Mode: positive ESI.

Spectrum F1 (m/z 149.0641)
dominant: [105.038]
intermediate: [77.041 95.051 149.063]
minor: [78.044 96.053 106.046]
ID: Tentative formulas, best first: C6H13O2S+, score 0.26. Retention 4.8 min.

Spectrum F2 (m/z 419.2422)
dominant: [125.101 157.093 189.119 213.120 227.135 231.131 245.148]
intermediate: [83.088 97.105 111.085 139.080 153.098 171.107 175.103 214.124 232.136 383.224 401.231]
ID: Losses from the precursor: H2O to 401.231, 2 H2O to 383.224. Retention 4.6 min.

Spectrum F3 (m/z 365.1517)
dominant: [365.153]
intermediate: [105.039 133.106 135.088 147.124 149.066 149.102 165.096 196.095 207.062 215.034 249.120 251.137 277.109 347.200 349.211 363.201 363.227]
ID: Fragments with one fitting formula: 147.124 C5H15N4O+. Retention 4.0 min.

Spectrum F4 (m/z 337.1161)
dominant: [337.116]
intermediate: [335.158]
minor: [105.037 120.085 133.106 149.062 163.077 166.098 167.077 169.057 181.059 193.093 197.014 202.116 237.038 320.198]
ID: Tentative composition C16H23ClNaO4+. This ion alone may not settle the call. Retention 3.2 min.

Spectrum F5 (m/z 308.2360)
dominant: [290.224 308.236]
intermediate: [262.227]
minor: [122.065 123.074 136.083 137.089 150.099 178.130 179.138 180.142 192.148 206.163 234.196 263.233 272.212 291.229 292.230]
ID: Tentative formulas, best first: C17H30N3O2+, score 0.30. Losses from the precursor: H2O to 290.224. Retention 4.2 min.

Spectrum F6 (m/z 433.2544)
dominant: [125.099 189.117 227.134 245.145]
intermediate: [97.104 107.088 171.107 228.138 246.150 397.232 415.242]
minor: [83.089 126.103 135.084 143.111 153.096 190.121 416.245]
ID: Losses from the precursor: H2O to 415.242, 2 H2O to 397.232. Retention 4.8 min.

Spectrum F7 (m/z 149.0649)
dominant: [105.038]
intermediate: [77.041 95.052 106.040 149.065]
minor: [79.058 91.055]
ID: Tentative formulas, best first: C6H13O2S+, score 0.13. Retention 3.2 min.

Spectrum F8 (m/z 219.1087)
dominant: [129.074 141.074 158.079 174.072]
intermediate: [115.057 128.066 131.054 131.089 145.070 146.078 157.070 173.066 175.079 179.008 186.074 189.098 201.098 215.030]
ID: Losses from the precursor: H2O to 201.098, CH2O to 189.098, C2H6O to 173.066. Retention 3.2 min.

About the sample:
Species: Homo sapiens
Instrument: maXis
Preparation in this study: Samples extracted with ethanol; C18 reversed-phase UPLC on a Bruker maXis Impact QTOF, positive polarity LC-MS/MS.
Material: oral cavity swab
Method: C18 RP-UPLC maXis Impact positive mode
Clinical group: healthy late preterm infant
Tags: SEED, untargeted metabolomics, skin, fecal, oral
